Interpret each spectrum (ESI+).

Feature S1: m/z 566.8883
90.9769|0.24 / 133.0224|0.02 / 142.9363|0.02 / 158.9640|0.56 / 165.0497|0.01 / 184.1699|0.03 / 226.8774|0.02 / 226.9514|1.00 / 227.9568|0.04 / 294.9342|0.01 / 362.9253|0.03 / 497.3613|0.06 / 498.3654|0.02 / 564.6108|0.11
Reads as inorganic or metal-containing ion. Eluted at 8.5 min.

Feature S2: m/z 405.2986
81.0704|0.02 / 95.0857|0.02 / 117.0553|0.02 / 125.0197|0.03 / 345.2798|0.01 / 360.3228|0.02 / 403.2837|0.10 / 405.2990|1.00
Small ions: 117.0553 C5H9O3+, 95.0857 C7H11+, 81.0704 C6H9+. Candidate ion formulas, none certain: C25H41O4+ 0.16. Eluted at 7.1 min.

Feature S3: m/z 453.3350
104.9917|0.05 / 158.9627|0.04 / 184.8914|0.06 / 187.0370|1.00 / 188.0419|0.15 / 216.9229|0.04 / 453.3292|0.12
Tentative composition C28H46NaO3+. Eluted at 8.3 min.
Fragment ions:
  m/z 453.3292 C28H46NaO3+ precursor
  m/z 187.0370 C9H8NaO3+
Structure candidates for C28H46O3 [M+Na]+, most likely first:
  Cc1c(O)cc2c(c1C=O)OC(C)(CCCC(C)CCCC(C)CCCC(C)C)CC2 11%
  Cc1cc(O)c(C=O)c2c1OC(C)(CCCC(C)CCCC(C)CCCC(C)C)CC2 10%
  CC(=O)c1c(O)ccc2c1OC(C)(CCCC(C)CCCC(C)CCCC(C)C)CC2 6%
  CC(=O)c1cc2c(cc1O)OC(C)(CCCC(C)CCCC(C)CCCC(C)C)CC2 4%
  other 69%

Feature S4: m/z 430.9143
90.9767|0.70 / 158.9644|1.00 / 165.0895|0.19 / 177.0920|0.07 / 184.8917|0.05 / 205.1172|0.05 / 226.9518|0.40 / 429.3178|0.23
Likely salt cluster ion: C6H6O12Na7+. Eluted at 8.4 min.

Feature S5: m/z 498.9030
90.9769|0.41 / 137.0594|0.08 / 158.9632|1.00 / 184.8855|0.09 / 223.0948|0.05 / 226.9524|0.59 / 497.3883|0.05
Likely salt cluster ion: C7H3O10F6Na6+. Eluted at 8.0 min.

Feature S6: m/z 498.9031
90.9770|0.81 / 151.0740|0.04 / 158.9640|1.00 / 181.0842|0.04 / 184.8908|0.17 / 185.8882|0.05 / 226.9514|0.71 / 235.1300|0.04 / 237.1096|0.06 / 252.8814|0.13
Likely salt cluster ion: C7H3O10F6Na6+. Eluted at 7.9 min.

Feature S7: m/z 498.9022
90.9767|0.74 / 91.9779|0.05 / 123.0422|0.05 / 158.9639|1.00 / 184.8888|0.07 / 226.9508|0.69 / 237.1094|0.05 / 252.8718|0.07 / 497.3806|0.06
Likely salt cluster ion: C7H3O10F6Na6+. Eluted at 8.0 min.

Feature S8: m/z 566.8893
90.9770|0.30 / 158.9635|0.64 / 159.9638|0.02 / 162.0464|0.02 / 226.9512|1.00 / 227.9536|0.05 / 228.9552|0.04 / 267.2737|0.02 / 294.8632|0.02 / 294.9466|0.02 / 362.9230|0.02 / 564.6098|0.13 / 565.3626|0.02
Reads as inorganic or metal-containing ion. Eluted at 8.5 min.

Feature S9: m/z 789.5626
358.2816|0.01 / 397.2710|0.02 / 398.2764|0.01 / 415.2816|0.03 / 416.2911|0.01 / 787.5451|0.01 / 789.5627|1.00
[M+Na]+ of C48H78O7; probably CC(CCC(=O)O)C1CCC2C3C(O)CC4CC(OC(=O)CCC(C)C5CCC6C7CCC8CC(O)CCC8(C)C7CC(O)C56C)CCC4(C)C3CCC12C or a near isomer. Eluted at 7.4 min.
Fragment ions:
  m/z 789.5627 C48H78NaO7+ precursor
  m/z 415.2816 C24H40NaO4+
  m/z 397.2710 C24H38NaO3+
Structure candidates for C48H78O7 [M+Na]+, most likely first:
  CC(CCC(=O)O)C1CCC2C3C(O)CC4CC(OC(=O)CCC(C)C5CCC6C7CCC8CC(O)CCC8(C)C7CC(O)C56C)CCC4(C)C3CCC12C 18%
  CC(CCC(=O)OC1CCC2(C)C(CCC3C2CC(O)C2(C)C(C(C)CCC(=O)O)CCC32)C1)C1CCC2C3CCC4CC(O)CCC4(C)C3CC(O)C12C 10%
  CC(CCC(=O)OC1CCC2(C)C(C1)CC(O)C1C2CCC2(C)C(C(C)CCC(=O)O)CCC12)C1CCC2C3C(O)CC4CC(O)CCC4(C)C3CCC12C 7%
  CC(CCC(=O)OC1CC2CC(O)CCC2(C)C2CCC3(C)C(C(C)CCC(=O)O)CCC3C12)C1CCC2C3C(O)CC4CC(O)CCC4(C)C3CCC12C 4%
  CC(CCC(=O)OC1CCC2(C)C(CCC3C2CC(O)C2(C)C(C(C)CCC(=O)O)CCC32)C1)C1CCC2C3C(O)CC4CC(O)CCC4(C)C3CCC12C 3%
  other 58%

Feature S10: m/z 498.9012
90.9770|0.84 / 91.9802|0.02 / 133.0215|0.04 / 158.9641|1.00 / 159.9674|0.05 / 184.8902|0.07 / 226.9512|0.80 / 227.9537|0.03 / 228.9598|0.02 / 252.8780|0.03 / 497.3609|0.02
Likely salt cluster ion: C7H3O10F6Na6+. Eluted at 8.6 min.

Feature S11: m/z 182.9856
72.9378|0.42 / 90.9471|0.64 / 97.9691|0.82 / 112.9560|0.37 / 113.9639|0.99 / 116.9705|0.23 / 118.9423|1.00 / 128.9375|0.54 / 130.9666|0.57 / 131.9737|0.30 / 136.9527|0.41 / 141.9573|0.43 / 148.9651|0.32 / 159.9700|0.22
Reads as inorganic or metal-containing ion. Eluted at 8.8 min.

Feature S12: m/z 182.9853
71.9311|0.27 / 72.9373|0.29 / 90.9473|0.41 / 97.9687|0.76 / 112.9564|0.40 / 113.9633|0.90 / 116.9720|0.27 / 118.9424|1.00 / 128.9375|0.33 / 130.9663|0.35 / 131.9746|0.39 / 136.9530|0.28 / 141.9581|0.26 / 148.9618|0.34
Reads as inorganic or metal-containing ion. Eluted at 9.0 min.

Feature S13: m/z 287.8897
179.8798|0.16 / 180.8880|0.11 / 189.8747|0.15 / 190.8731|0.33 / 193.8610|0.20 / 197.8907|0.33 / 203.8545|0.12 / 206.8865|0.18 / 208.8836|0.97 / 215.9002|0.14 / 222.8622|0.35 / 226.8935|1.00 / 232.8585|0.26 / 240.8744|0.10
Reads as inorganic or metal-containing ion. Eluted at 8.9 min.

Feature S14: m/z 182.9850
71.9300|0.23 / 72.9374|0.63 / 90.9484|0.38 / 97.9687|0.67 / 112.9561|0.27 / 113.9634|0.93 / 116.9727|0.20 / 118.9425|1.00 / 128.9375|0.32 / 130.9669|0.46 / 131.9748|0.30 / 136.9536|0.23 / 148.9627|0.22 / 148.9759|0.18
Reads as inorganic or metal-containing ion. Eluted at 8.8 min.

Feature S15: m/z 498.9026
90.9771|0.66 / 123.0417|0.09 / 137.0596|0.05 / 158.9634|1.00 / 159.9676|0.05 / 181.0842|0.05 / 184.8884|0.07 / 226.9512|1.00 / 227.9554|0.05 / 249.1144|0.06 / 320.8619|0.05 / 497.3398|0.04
Likely salt cluster ion: C7H3O10F6Na6+. Eluted at 8.1 min.

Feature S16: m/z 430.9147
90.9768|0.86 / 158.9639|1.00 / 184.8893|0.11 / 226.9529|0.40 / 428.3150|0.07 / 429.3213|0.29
Likely salt cluster ion: C6H6O12Na7+. Eluted at 7.8 min.

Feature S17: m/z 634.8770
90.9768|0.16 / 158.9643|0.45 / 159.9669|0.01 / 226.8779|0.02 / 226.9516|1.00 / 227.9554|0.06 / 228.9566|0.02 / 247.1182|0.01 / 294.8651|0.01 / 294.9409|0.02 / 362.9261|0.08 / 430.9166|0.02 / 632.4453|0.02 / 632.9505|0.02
Reads as inorganic or metal-containing ion. Eluted at 8.6 min.

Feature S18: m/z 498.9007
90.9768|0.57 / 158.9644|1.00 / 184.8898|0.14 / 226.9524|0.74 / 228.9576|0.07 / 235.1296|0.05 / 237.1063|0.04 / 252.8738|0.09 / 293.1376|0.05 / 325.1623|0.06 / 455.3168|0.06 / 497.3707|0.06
Likely salt cluster ion: C7H3O10F6Na6+. Eluted at 8.0 min.

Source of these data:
Species: Homo sapiens
Acquired on: maXis
Material: homogenized human fecal material
Method: positive polarity, maXis Q-TOF
Title: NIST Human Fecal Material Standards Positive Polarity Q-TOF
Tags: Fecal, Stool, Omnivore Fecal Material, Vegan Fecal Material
